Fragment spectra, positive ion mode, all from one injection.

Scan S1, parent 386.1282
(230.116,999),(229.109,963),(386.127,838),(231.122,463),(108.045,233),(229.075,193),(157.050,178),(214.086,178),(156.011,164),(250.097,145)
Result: Ion formula probably C18H20N5O3S+. (p = 0.74). Retention time: 290 s.
Fragment ions: 108.045 C6H6NO+; 156.011 C6H6NO2S+; 157.050 C8H5N4+; 214.086 C13H12NO2+ (loss of C5H8N4OS); 386.127 precursor

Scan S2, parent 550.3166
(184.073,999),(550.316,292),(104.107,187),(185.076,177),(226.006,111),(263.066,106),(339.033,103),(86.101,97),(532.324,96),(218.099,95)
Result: Ion formula probably C26H49NO9P+. This scan alone may not settle the call. (p = 0.73). Retention time: 297 s.
Fragment ions: 104.107 C5H14NO+; 184.073 C5H15NO4P+; 263.066 C10H16O6P+; 550.316 precursor

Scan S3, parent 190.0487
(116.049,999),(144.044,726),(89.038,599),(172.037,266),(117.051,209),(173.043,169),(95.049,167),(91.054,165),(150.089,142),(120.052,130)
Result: C10H8NO3+; most likely C10H7NO3 as [M+H]+. No structure assigned. (p = 0.89). Retention time: 189 s.
Possible structures for C10H7NO3 [M+H]+ (probability): 7% Kynurenic acid, O=C(O)c1cc(=O)c2ccccc2[nH]1; 5% 4-oxo-1H-quinoline-3-carboxylic acid, O=C(O)c1cnc2ccccc2c1O; 3% 2-amino-8-hydroxynaphthalene-1,4-dione, NC1=CC(=O)c2cccc(O)c2C1=O; 85% not listed
Fragment ions: 89.038 C7H5+ (loss of C3H3NO3); 91.054 C7H7+ (loss of C3HNO3); 116.049 C8H6N+ (loss of C2H2O3); 144.044 C9H6NO+ (loss of CH2O2)

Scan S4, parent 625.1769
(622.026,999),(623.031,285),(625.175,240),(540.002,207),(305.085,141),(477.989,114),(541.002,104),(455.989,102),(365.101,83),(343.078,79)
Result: Ion formula C28H33O16+; adduct and structure open. This scan alone may not settle the call. Much of the strong signal is not assigned to this ion. Retention time: 57 s.

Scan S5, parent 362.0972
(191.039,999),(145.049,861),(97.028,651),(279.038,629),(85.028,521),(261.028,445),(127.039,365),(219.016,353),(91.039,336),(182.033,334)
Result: Losses from the precursor: C6H12O6 to 182.033. By mass alone: 91.039 C3H7O3+. No confident formula. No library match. Retention time: 36 s.

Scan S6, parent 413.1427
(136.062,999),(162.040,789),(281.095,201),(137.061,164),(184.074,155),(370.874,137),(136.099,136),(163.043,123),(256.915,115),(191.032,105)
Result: Tentatively N6-Threonylcarbamoyladenosine, CC(O)C(NC(=O)Nc1ncnc2c1ncn2C1OC(CO)C(O)C1O)C(=O)O (C15H20N6O8, [M+H]+). Likely class: Purine nucleosides. (p = 0.53). Retention time: 125 s.
Possible structures for C15H20N6O8 [M+H]+ (probability): 53% N6-Threonylcarbamoyladenosine, CC(O)C(NC(=O)Nc1ncnc2c1ncn2C1OC(CO)C(O)C1O)C(=O)O; 5% CC(O)C(NC(=O)Nc1ncnc2c1ncn2C1(CO)OCC(O)C1O)C(=O)O; 3% CC(O)C(NC(=O)Nc1ncnc2c1ncn2C1(O)COC(CO)C1O)C(=O)O; 3% CC(O)C(NC(=O)Nc1nc2cncnc2n1C1OC(CO)C(O)C1O)C(=O)O; 36% not listed
Fragment ions: 137.061 C8H9O2+; 281.095 C9H17N2O8+ (loss of C6H4N4)

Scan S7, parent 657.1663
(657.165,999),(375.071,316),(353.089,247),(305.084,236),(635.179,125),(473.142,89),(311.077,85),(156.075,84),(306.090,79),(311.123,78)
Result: [M+Na]+ of C24H34N4O14S; a weak lead is COc1cc(NS(=O)(=O)c2ccc(NC3OC(CO)C(OC4OC(CO)C(O)C(O)C4O)C(O)C3O)cc2)nc(OC)n1 or something close to it. Another ion of the same compound would help confirm this. (p = 0.64). Retention time: 187 s.

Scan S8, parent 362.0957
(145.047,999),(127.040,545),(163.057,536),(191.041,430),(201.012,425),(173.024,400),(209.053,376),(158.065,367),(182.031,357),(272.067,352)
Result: Losses from the precursor: C6H12O6 to 182.031. No confident formula. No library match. Retention time: 100 s.

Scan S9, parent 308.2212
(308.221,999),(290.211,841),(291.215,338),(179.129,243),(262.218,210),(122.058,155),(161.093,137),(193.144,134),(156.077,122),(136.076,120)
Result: Ion formula probably C18H30NO3+. (p = 0.76). Retention time: 255 s.
Fragment ions: 122.058 C7H8NO+ (loss of C11H22O2); 136.076 C8H10NO+ (loss of C10H20O2); 262.218 C17H28NO+ (loss of CH2O2); 290.211 C18H28NO2+ (loss of H2O); 308.221 precursor

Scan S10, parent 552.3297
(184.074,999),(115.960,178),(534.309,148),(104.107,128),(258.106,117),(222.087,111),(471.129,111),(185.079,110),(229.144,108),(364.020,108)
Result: Ion formula C26H51NO9P+; adduct and structure open. This scan alone may not settle the call. (p = 0.91). Retention time: 288 s.
Fragment ions: 104.107 C5H14NO+; 222.087 C8H17NO4P+; 229.144 C12H21O4+

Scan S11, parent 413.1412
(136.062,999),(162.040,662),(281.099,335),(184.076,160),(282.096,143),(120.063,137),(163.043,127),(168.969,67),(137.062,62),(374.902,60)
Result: Tentatively N6-Threonylcarbamoyladenosine, CC(O)C(NC(=O)Nc1ncnc2c1ncn2C1OC(CO)C(O)C1O)C(=O)O (C15H20N6O8, [M+H]+). (p = 0.69). Retention time: 132 s.
Possible structures for C15H20N6O8 [M+H]+ (probability): 69% N6-Threonylcarbamoyladenosine, CC(O)C(NC(=O)Nc1ncnc2c1ncn2C1OC(CO)C(O)C1O)C(=O)O; 5% CC(O)C(NC(=O)Nc1ncnc2c1ncn2C1(CO)OCC(O)C1O)C(=O)O; 4% CC(O)C(NC(=O)Nc1ncnc2c1ncn2C1(O)COC(CO)C1O)C(=O)O; 22% not listed
Fragment ions: 184.076 C12H10NO+; 281.099 C10H13N6O4+ (loss of C5H8O4)

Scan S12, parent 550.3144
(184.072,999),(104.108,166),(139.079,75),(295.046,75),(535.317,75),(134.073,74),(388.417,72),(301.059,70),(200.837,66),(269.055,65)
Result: C26H49NO9P+; most likely C26H48NO9P as [M+H]+. No structure assigned. This scan alone may not settle the call. (p = 0.82). Retention time: 299 s.
Fragment ions: 104.108 C5H14NO+; 184.072 C5H15NO4P+; 269.055 C12H14O5P+; 301.059 C16H14O4P+

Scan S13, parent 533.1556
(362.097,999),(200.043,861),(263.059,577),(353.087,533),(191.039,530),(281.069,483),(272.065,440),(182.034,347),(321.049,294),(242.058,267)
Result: Losses from the precursor: C6H12O6 to 353.087. No confident formula. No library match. Retention time: 41 s.

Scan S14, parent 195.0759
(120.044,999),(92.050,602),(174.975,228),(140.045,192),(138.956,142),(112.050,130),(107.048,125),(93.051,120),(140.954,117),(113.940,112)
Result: Tentatively 4-Aminohippuric acid, Nc1ccc(C(=O)NCC(=O)O)cc1 (C9H10N2O3, [M+H]+). Likely class: Benzene and substituted derivatives. (p = 0.58). Retention time: 47 s.
Possible structures for C9H10N2O3 [M+H]+ (probability): 58% 4-Aminohippuric acid, Nc1ccc(C(=O)NCC(=O)O)cc1; 4% 4-pyridylacetylglycine, O=C(O)CNC(=O)Cc1ccncc1; 38% not listed
Fragment ions: 92.050 C6H6N+ (loss of C3H5NO3); 107.048 C7H7O+ (loss of C2H4N2O2); 120.044 C7H6NO+ (loss of C2H5NO2)

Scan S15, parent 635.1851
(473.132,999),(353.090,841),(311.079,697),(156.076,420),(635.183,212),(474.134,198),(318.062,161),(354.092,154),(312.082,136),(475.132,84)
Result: Likely COc1cc(NS(=O)(=O)c2ccc(NC3OC(CO)C(OC4OC(CO)C(O)C(O)C4O)C(O)C3O)cc2)nc(OC)n1 or a close isomer (C24H34N4O14S, [M+H]+). (p = 0.74). Retention time: 186 s.
Possible structures for C24H34N4O14S [M+H]+ (probability): 74% COc1cc(NS(=O)(=O)c2ccc(NC3OC(CO)C(OC4OC(CO)C(O)C(O)C4O)C(O)C3O)cc2)nc(OC)n1; 26% not listed
Fragment ions: 156.076 C6H10N3O2+; 635.183 precursor

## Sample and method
Species: Homo sapiens
MS platform: maXis
Run details: extract: 80% ethanol; material: breast milk; method: C18 RP-UHPLC, positive mode, maXis Impact
Dataset: Breast Milk metabolomics - Solvent Screen - take 2
